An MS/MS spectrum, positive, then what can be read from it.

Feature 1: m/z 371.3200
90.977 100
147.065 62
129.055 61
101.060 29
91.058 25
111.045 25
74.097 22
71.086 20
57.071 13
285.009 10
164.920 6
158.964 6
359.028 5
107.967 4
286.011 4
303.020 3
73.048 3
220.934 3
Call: By mass alone: 111.045 C6H7O2+, 101.060 C5H9O2+, 74.097 C4H12N+, 71.086 C5H11+, 57.071 C4H9+. Observed at 132 s.

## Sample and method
Sample origin: Theonella swinhoei
Instrument: Q Exactive
Study design: Extracts of whole Theonella swinhoei (yellow chemotype) sponge were compared with two Entotheonella-enriched cell fractions obtained by differential centrifugation. The aim is to link the sponge's polyketides and modified peptides to the Entotheonella symbiont.
Strain: yellow chemotype
Dataset: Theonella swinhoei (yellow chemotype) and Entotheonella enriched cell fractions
